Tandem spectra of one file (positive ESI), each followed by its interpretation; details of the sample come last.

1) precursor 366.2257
Dominant [above 50% of base peak]:
253.1408 [C12H22NaO4+] 366.2252 [C18H33NNaO5+ (precursor)]
Intermediate [10-50%]:
349.2009
Minor [below 10%]:
81.0701 [C6H9+] 93.0699 [C7H9+] 95.0491 [C6H7O+] 95.0855 [C7H11+] 105.0698 [C8H9+] 107.0854 [C8H11+] 109.0647 [C7H9O+] 109.1011 [C8H13+] 119.0854 [C9H11+] 121.1012 133.1011 [C10H13+] 145.1009 [C11H13+] 147.1167 [C11H15+] 151.0753 [C9H11O2+] 151.1115 [C10H15O+] 163.1115 [C11H15O+] 165.1274 [C11H17O+] 183.1012 [C10H15O3+] 193.0857 [C11H13O3+] 205.1223 285.1833 289.1796 [C18H25O3+ (loss of H8NNaO2)] 303.1953 317.1745 331.1902
Which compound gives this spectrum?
Best ion formula, uncertain: C18H33NNaO5+. This ion alone may not settle the call. RT 580 s.

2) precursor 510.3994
Dominant [above 50% of base peak]:
255.2318 [C16H31O2+]
Intermediate [10-50%]:
89.0598 [C4H9O2+] 95.0853 [C7H11+]
Minor [below 10%]:
81.0699 [C6H9+] 83.0854 [C6H11+] 85.0649 [C5H9O+] 93.0697 [C7H9+] 95.0491 [C6H7O+] 105.0697 [C8H9+] 107.0854 [C8H11+] 109.0650 [C7H9O+] 109.1011 [C8H13+] 119.0854 [C9H11+] 121.1009 123.1168 [C9H15+] 125.0961 [C8H13O+] 133.0857 [C6H13O3+] 133.1012 [C10H13+] 145.1010 [C11H13+] 147.1167 [C11H15+] 159.1171 [C12H15+] 161.1324 [C12H17+] 163.1116 [C11H15O+] 171.1167 [C13H15+] 173.1329 [C13H17+] 185.1330 [C14H17+] 207.1378 [C13H19O2+] 239.1487 [C10H23O6+]
Identity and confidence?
Ion C26H56NO8+, likely [M+NH4]+ of C26H52O8; structure open. Likely class: Carboxylic acids and derivatives. This scan alone may not settle the call. RT 665 s.
Possible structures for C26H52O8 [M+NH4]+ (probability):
0.42 CCCCCCCCCCCCCOCCOCCOCCOCCOCCOCC(=O)OC
0.58 something else

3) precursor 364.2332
Dominant [above 50% of base peak]:
115.0754 [C6H11O2+]
Intermediate [10-50%]:
97.0649 [C6H9O+] 329.1740 347.1852
Minor [below 10%]:
81.0702 83.0493 [C5H7O+] 93.0700 95.0856 101.0598 [C5H9O2+] 107.0856 109.0649 109.1013 119.0854 121.1010 133.0858 [C6H13O3+] 135.0805 137.0597 149.0963 161.0961 197.1171 211.1324 215.1278 [C11H19O4+] 229.1427 [C12H21O4+] 283.1692 287.1645 301.1801 311.1644 347.1484
Best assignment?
Best ion formula, uncertain: C17H34NO7+. RT 503 s.

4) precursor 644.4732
Dominant [above 50% of base peak]:
236.1492 [C10H22NO5+] 612.4459 [C34H62NO8+ (loss of CH4O)] 644.4722 [C35H66NO9+ (precursor)]
Intermediate [10-50%]:
144.1019 [C7H14NO2+] 374.2162 [C18H32NO7+] 456.3676 [C26H50NO5+] 474.3791 [C26H52NO6+]
Minor [below 10%]:
76.0241 87.0440 89.0598 93.0699 95.0856 [C7H11+] 109.1011 124.8465 135.0796 147.1162 189.2302 211.1508 356.2069 [C18H30NO6+] 388.2322 [C19H34NO7+] 406.2428 [C19H36NO8+] 439.0091 546.3159
What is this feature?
Best ion formula, uncertain: C35H66NO9+. RT 740 s.

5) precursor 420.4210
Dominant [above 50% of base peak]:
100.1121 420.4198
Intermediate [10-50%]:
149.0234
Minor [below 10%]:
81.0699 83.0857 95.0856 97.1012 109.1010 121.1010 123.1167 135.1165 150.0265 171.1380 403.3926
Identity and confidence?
Formula candidates: C28H54NO+, score 0.70. The first would be C28H53NO as [M+H]+. If C28H54NO+: main product ions: 100.1121 C6H14N+, 97.1012 C7H13+, 95.0856 C7H11+, 83.0857 C6H11+, 81.0699 C6H9+. RT 749 s.

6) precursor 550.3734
Dominant [above 50% of base peak]:
93.0699 [C7H9+] 95.0856 [C7H11+] 107.0856 [C8H11+] 109.1013 [C8H13+] 130.0862 [C6H12NO2+] 209.1534 [C13H21O2+] 236.1495 [C10H22NO5+] 342.2274 [C18H32NO5+] 518.3489 [C30H48NO6+ (loss of CH4O)]
Intermediate [10-50%]:
81.0701 [C6H9+] 83.0493 [C5H7O+] 95.0493 [C6H7O+] 97.0648 [C6H9O+] 105.0698 [C8H9+] 109.0650 [C7H9O+] 119.0856 [C9H11+] 121.1012 123.0804 [C8H11O+] 133.1010 [C10H13+] 135.0806 [C9H11O+] 145.1012 [C11H13+] 147.1169 [C11H15+] 149.0959 [C10H13O+] 159.1170 [C12H15+] 161.0964 [C11H13O+] 175.1120 [C12H15O+] 205.1222 [C13H17O2+] 282.2067 [C16H28NO3+]
Annotation?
Best ion formula, uncertain: C31H52NO7+. RT 585 s.

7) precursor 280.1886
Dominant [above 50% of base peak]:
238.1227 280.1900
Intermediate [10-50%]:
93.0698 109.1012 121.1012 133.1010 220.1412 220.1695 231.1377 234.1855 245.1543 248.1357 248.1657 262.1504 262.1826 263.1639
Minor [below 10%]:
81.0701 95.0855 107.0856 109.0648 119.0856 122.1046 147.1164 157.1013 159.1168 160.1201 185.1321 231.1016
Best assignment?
Low-mass fragments fit 147.1164 C11H15+, 133.1010 C10H13+, 109.1012 C8H13+, 95.0855 C7H11+, 81.0701 C6H9+. RT 549 s.

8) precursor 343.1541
Dominant [above 50% of base peak]:
231.1380 [C15H19O2+]
Intermediate [10-50%]:
81.0700 [C6H9+] 95.0855 [C7H11+] 97.1011 [C7H13+] 105.0335 [C7H5O+] 107.0854 [C8H11+] 109.1012 [C8H13+] 119.0855 [C9H11+] 121.1012 145.1011 [C11H13+] 158.1177 163.0753 [C10H11O2+]
Minor [below 10%]:
83.0856 [C6H11+] 93.0698 [C7H9+] 105.0700 [C8H9+] 109.0646 [C7H9O+] 123.1169 [C9H15+] 133.1011 [C10H13+] 135.1169 [C10H15+] 137.0961 [C9H13O+] 147.1168 [C11H15+] 157.1014 [C12H13+] 159.1171 [C12H15+] 171.1169 [C13H15+] 175.0752 [C11H11O2+] 293.2473 311.1642 325.2162
Identity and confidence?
[M+H]+ of C20H22O5; probably Di(propylene glycol) dibenzoate, CC(COCC(C)OC(=O)c1ccccc1)OC(=O)c1ccccc1 or a near isomer. RT 630 s.
Possible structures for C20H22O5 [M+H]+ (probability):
0.14 Di(propylene glycol) dibenzoate, CC(COCC(C)OC(=O)c1ccccc1)OC(=O)c1ccccc1
0.03 2-(2-benzoyloxypropoxy)propyl benzoate, CC(COC(=O)c1ccccc1)OCC(C)OC(=O)c1ccccc1
0.03 1-(1-benzoyloxypropoxy)propyl benzoate, CCC(OC(=O)c1ccccc1)OC(CC)OC(=O)c1ccccc1
0.80 something else

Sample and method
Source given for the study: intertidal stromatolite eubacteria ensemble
Mass spectrometer: Q Exactive
Preparation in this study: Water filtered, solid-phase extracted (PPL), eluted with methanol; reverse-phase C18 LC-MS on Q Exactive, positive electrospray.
Sample metadata: material: pool water (dissolved organic matter); extract: methanol (100%); method: C18 reverse phase, positive ESI, Q Exactive; site: S2; setting: stromatolite barrage pool
Title: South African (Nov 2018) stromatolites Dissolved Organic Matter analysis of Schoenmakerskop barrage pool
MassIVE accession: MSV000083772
